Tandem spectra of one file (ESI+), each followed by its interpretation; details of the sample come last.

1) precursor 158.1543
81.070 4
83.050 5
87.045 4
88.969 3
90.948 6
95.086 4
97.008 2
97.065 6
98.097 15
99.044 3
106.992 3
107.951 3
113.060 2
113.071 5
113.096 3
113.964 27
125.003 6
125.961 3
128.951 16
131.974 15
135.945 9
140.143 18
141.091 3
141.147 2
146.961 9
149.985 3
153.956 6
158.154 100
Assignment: Ion formula probably C9H20NO+. A better scan would help confirm this. RT = 0.5 min

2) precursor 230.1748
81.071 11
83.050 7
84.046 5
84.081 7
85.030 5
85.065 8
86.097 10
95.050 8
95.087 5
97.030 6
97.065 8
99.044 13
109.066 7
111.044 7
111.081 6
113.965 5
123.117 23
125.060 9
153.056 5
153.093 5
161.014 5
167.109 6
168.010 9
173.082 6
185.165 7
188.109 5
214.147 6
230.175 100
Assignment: Ion formula C12H24NO3+; adduct and structure open. RT = 0.6 min

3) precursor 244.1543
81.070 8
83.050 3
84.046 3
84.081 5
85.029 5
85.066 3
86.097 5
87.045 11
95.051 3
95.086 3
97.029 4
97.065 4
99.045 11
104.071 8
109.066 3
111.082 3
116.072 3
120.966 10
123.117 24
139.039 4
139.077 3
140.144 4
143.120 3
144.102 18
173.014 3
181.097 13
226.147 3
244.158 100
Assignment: By mass alone: 144.102 C7H14NO2+, 140.144 C9H18N+, 123.117 C9H15+, 104.071 C4H10NO2+, 99.045 C5H7O2+, 97.065 C6H9O+, 97.029 C5H5O2+, 95.086 C7H11+, 87.045 C4H7O2+, 86.097 C5H12N+, 85.029 C4H5O2+, 84.081 C5H10N+, 81.070 C6H9+. Commonly read as 86.097 (leucine or isoleucine immonium), 84.081 (lysine or pipecolate immonium), though other structures fit. RT = 0.6 min

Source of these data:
Source given for the study: environmental samples
Instrument: Q Exactive
Study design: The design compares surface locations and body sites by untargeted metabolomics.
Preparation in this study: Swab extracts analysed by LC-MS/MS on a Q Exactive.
Area: Driver
Material: car surface swab
Study: MS Human habitat Group 3
